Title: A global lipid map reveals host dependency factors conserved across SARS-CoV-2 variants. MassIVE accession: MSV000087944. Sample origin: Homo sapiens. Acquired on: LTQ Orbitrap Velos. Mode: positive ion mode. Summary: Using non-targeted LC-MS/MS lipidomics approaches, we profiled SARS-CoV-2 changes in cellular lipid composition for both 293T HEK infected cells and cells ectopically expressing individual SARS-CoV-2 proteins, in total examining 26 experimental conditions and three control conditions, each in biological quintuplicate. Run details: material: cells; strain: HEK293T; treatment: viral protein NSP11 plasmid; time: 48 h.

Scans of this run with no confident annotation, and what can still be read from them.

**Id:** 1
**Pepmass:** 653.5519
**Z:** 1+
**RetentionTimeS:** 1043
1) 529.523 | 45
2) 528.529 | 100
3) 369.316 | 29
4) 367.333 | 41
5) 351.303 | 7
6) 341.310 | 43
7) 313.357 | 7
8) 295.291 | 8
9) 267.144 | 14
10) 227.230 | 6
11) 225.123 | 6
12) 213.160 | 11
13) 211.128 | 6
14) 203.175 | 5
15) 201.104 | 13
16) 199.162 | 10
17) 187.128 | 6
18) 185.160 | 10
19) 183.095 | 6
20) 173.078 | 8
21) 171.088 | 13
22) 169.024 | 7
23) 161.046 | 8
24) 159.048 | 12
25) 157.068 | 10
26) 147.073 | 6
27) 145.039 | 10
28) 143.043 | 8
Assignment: Best ion formula, uncertain: C43H73O4+.

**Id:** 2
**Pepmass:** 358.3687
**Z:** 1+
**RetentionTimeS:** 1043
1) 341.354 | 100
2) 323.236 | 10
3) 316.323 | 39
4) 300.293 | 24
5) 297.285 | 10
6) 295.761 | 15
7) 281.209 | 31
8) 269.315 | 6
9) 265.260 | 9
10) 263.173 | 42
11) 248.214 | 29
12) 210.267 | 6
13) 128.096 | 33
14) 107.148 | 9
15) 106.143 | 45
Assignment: Best ion formula, uncertain: C22H48NO2+.

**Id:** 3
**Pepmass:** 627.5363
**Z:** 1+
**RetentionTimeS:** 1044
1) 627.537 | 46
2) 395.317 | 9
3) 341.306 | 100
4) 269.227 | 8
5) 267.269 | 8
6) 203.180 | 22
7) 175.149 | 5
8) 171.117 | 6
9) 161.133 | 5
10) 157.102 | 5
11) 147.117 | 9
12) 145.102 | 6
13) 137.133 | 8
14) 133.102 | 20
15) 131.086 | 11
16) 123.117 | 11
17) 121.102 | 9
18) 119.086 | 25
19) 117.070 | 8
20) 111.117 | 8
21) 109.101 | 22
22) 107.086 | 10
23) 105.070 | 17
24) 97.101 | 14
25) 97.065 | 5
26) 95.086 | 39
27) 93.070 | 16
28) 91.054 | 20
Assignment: Best ion formula, uncertain: C41H71O4+.
Assigned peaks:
- 91.054: C7H7+
- 93.070: C7H9+
- 95.086: C7H11+
- 97.065: C6H9O+
- 97.101: C7H13+
- 105.070: C8H9+
- 107.086: C8H11+
- 109.101: C8H13+
- 111.117: C8H15+
- 117.070: C9H9+
- 119.086: C9H11+
- 121.102: C9H13+
- 123.117: C9H15+
- 131.086: C10H11+
- 133.102: C10H13+
- 137.133: C10H17+
- 145.102: C11H13+
- 147.117: C11H15+
- 157.102: C12H13+
- 161.133: C12H17+
- 171.117: C13H15+
- 175.149: C13H19+
- 203.180: C15H23+
- 267.269: C18H35O+
- 269.227: C20H29+
- 341.306: C21H41O3+
- 395.317: C24H43O4+
- 627.537: C41H71O4+ (precursor)

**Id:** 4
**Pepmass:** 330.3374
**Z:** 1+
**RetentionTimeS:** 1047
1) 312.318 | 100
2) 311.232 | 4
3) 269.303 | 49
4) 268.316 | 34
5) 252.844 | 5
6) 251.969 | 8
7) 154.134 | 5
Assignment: Best ion formula, uncertain: C20H44NO2+. A better scan would help confirm this. Much of the strong signal is not assigned to this ion.

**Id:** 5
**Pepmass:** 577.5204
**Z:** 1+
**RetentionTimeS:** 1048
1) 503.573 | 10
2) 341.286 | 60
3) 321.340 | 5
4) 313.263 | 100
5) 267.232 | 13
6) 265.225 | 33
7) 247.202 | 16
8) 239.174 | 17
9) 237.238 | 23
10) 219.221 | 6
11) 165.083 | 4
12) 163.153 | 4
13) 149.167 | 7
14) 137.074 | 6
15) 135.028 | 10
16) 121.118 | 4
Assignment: Best ion formula, uncertain: C37H69O4+. Much of the strong signal is not assigned to this ion.

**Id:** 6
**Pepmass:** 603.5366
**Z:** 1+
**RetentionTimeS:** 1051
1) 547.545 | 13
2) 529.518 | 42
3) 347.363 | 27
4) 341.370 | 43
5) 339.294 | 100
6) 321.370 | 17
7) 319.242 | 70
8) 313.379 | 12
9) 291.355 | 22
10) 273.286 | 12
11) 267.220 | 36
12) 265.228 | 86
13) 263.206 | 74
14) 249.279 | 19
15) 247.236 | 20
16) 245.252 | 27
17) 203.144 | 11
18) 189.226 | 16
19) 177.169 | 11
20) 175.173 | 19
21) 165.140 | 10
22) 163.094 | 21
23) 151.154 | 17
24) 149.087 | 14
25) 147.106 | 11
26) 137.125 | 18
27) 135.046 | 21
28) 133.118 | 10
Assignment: Best ion formula, uncertain: C39H71O4+. Much of the strong signal is not assigned to this ion.

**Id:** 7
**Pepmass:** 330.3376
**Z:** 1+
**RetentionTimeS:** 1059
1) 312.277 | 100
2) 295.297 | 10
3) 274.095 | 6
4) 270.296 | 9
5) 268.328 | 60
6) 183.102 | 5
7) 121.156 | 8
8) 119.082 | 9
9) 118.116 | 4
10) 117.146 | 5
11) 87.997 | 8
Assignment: Best ion formula, uncertain: C20H44NO2+. Much of the strong signal is not assigned to this ion.

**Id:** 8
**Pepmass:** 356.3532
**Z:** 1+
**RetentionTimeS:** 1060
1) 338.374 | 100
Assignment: Best ion formula, uncertain: C22H46NO2+. Much of the strong signal is not assigned to this ion.

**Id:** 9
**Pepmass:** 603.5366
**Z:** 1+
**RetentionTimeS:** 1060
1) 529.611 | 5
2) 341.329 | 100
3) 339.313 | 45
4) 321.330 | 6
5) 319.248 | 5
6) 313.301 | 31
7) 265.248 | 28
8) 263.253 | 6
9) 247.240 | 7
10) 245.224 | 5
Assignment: Best ion formula, uncertain: C39H71O4+. A better scan would help confirm this. Much of the strong signal is not assigned to this ion.

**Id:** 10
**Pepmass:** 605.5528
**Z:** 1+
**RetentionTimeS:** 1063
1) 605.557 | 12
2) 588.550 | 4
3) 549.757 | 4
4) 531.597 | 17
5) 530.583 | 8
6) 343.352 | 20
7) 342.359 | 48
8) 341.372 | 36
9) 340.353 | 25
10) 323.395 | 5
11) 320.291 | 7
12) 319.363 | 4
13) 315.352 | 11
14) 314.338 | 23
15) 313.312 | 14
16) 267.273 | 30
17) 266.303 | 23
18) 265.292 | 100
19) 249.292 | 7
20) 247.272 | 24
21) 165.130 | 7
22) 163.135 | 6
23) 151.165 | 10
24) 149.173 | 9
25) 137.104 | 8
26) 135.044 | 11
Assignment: Best ion formula, uncertain: C39H73O4+. A better scan would help confirm this. Much of the strong signal is not assigned to this ion.

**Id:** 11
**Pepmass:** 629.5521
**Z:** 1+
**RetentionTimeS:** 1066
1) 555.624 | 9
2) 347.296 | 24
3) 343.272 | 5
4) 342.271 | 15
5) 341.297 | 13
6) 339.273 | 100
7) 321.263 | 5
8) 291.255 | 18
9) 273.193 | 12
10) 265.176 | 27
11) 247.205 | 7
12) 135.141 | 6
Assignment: Best ion formula, uncertain: C41H73O4+. A better scan would help confirm this. Much of the strong signal is not assigned to this ion.

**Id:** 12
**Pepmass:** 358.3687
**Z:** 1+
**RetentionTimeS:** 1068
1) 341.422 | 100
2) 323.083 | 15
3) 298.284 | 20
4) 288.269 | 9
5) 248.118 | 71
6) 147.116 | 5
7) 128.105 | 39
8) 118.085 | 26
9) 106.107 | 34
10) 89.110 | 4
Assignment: Best ion formula, uncertain: C22H48NO2+.

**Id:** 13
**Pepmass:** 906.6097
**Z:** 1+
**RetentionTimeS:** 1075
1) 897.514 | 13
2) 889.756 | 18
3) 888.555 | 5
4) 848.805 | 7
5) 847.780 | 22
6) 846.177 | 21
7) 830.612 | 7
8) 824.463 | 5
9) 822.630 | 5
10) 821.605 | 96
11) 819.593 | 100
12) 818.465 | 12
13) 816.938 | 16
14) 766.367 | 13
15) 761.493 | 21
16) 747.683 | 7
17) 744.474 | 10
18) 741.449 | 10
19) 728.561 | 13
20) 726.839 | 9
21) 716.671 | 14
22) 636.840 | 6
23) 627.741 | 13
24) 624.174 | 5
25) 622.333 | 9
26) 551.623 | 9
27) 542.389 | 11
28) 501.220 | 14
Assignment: Best ion formula, uncertain: C47H89NO13P+. A better scan would help confirm this.

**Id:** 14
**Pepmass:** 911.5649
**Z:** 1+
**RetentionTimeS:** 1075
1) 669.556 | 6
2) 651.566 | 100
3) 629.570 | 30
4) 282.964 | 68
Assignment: C47H85NaO13P+; most likely C47H85O13P as [M+Na]+. No structure assigned. A better scan would help confirm this.

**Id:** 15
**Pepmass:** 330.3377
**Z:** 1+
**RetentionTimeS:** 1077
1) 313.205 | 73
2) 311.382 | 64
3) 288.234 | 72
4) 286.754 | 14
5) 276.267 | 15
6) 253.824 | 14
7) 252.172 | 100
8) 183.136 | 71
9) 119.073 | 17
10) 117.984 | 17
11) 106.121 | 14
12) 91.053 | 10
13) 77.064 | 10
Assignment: Best ion formula, uncertain: C20H44NO2+. Much of the strong signal is not assigned to this ion.

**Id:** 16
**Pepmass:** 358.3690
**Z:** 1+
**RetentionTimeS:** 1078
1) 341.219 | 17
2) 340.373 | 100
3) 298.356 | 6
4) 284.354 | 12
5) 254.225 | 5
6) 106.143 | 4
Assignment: Best ion formula, uncertain: C22H48NO2+. Much of the strong signal is not assigned to this ion.

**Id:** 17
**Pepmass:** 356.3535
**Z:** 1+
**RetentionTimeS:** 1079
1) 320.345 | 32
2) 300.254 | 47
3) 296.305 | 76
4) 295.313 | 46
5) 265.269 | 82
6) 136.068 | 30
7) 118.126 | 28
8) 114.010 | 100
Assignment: Composition C22H46NO2+; not identified further.

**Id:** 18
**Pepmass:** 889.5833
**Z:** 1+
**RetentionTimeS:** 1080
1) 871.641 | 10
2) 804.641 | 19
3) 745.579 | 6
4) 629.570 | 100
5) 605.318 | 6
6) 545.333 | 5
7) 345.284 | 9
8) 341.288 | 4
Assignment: A weak lead: PI 38:3, C47H85O13P, [M+H]+. A better scan would help confirm this.
Assigned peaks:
- 545.333: C28H49O10+
- 629.570: C45H73O+
- 745.579: C42H82O8P+

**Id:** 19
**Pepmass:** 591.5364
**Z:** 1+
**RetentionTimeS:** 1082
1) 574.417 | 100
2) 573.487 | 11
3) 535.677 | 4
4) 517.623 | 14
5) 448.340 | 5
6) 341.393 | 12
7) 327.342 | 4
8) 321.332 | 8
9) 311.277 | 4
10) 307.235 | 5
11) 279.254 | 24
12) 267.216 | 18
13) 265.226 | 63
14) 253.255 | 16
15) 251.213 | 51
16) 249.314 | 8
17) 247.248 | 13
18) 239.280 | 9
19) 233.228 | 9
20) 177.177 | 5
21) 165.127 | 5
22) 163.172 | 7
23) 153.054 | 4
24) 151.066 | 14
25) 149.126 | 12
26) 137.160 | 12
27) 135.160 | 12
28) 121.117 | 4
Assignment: Best ion formula, uncertain: C38H71O4+. Much of the strong signal is not assigned to this ion.
